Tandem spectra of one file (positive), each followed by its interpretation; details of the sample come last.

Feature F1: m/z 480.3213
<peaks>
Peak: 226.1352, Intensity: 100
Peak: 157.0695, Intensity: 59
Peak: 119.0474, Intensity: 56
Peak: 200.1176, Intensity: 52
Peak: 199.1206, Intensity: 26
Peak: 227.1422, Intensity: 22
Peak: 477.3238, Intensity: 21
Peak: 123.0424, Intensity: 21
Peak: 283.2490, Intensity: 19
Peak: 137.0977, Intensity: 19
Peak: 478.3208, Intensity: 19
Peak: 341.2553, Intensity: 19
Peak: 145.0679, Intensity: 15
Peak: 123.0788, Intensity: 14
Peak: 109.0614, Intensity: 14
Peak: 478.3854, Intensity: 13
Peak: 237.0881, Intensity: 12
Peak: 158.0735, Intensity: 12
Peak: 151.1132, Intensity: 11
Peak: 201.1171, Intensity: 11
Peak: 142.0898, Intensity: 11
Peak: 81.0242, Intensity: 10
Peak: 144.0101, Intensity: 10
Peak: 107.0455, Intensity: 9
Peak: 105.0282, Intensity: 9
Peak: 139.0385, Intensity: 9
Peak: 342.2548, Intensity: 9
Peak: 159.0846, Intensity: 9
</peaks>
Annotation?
Small ions: 139.0385 C7H7O3+. No confident formula. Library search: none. Retention 4.0 min.

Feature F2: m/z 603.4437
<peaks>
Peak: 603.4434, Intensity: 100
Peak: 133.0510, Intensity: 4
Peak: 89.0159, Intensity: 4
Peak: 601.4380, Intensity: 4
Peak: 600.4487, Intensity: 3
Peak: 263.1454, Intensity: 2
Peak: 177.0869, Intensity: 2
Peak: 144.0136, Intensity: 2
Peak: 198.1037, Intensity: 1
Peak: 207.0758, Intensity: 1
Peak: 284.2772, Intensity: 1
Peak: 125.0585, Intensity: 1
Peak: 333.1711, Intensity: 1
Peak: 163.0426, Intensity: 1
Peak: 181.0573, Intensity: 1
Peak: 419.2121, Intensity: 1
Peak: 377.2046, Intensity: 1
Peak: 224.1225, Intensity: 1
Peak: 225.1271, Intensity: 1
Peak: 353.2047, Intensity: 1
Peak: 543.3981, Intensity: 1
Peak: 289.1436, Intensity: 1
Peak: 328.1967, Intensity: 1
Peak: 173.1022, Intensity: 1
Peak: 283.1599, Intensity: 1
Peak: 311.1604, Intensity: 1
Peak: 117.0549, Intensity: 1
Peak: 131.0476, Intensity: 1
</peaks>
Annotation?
Small ions: 133.0510 C6H5N4+, 117.0549 C5H9O3+. No confident formula. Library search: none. Retention 4.1 min.

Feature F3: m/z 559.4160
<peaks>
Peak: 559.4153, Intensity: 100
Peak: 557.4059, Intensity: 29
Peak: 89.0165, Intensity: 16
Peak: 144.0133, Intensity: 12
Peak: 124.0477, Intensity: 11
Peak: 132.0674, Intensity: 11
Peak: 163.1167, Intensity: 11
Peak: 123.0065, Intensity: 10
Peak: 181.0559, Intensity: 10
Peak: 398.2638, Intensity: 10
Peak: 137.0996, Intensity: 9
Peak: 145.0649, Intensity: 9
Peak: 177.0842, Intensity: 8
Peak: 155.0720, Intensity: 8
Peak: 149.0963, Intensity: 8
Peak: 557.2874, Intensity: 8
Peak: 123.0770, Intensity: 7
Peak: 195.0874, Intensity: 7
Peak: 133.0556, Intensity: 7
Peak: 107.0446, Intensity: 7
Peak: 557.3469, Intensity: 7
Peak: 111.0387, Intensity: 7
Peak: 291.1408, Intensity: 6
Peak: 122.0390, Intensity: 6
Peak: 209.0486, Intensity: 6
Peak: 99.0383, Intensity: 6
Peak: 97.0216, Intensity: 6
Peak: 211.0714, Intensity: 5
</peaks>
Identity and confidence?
Small ions: 149.0963 C10H13O+. No confident formula. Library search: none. Retention 4.1 min.

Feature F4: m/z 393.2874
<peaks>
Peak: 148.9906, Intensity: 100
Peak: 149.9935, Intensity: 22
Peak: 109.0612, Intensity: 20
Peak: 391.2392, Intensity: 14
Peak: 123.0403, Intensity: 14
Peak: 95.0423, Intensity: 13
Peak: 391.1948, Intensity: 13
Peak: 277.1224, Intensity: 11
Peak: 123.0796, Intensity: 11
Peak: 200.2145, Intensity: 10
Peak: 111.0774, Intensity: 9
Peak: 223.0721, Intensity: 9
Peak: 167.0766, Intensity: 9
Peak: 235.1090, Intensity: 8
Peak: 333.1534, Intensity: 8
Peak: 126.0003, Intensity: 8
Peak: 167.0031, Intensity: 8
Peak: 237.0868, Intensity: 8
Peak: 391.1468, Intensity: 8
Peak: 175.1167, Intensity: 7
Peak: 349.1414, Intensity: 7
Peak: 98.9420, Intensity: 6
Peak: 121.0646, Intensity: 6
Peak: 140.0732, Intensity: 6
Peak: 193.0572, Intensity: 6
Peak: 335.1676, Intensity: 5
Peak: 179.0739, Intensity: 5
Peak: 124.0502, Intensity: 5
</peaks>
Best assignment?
Small ions: 124.0502 C5H6N3O+, 121.0646 C8H9O+. No confident formula. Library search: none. Retention 4.4 min.

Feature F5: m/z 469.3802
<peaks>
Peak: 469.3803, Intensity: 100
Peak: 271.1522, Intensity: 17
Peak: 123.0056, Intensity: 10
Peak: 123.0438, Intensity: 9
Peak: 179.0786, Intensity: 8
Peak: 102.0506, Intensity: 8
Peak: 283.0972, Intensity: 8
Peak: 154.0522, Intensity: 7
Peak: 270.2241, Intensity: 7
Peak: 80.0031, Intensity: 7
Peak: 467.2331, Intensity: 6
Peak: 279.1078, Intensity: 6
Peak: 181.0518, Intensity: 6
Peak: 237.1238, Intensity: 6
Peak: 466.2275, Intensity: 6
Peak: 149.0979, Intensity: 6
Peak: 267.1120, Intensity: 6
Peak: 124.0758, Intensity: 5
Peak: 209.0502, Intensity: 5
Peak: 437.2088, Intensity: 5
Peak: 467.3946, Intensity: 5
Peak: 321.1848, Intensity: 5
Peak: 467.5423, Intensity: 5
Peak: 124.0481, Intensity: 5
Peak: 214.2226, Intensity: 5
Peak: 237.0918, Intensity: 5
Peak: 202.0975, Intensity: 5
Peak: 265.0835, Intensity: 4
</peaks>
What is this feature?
Small ions: 124.0758 C7H10NO+. No confident formula. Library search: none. Retention 4.7 min.

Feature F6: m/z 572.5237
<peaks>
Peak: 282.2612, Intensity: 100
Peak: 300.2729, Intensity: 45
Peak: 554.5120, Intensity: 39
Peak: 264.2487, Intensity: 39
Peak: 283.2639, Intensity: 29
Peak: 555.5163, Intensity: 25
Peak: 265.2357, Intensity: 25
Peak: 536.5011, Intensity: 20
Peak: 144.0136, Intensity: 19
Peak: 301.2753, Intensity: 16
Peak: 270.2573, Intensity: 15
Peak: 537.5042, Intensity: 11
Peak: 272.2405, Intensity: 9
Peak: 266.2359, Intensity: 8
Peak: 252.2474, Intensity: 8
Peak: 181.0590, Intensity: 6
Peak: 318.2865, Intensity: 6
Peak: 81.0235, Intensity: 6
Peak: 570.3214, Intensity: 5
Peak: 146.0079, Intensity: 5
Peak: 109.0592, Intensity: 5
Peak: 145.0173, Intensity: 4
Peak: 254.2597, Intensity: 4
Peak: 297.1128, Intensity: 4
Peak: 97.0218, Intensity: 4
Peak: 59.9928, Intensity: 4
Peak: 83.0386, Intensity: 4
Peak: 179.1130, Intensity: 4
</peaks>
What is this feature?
Neutral losses: H2O to 554.5120, 2 H2O to 536.5011. No confident formula. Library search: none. Retention 5.2 min.

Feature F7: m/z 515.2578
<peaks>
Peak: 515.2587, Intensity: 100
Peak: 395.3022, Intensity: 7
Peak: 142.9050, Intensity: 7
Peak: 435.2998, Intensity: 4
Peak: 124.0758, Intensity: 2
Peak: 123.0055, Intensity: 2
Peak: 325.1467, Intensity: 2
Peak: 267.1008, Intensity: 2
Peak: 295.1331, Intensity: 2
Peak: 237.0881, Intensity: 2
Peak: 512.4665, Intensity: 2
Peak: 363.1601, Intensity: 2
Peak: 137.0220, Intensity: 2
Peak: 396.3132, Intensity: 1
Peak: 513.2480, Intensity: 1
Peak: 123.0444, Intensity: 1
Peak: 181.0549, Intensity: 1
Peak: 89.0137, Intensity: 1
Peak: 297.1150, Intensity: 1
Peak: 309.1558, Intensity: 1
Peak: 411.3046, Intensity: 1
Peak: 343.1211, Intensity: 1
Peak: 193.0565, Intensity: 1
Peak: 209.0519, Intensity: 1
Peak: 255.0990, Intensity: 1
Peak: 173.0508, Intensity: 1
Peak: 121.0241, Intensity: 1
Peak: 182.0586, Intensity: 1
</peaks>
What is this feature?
Neutral losses: SO3 to 435.2998. Small ions: 124.0758 C7H10NO+. No confident formula. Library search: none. Retention 5.9 min.

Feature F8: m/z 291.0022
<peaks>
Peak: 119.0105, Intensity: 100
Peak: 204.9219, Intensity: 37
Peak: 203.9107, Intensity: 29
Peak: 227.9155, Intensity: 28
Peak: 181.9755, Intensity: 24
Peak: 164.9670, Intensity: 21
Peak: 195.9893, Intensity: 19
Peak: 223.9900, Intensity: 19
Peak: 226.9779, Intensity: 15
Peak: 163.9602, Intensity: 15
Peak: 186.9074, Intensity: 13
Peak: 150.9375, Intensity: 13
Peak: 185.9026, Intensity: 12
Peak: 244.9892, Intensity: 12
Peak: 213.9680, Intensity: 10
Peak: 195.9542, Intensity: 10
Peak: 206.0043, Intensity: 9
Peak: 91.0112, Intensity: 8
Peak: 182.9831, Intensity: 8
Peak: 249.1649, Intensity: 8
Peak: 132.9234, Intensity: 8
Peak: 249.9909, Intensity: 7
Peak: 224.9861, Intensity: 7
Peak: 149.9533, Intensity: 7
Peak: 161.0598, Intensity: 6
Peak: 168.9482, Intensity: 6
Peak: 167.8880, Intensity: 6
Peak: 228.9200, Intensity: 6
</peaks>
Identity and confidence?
Likely inorganic or metal-containing ion. Estimated probability 0.80. Retention 9.8 min.

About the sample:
Source: Pseudo-nitzschia multistriata
Instrument: impact HD
Material: culture supernatant (exometabolome)
Extract: methanol; C18 solid phase extraction
Dataset: Pseudo-nitzschia multistriata
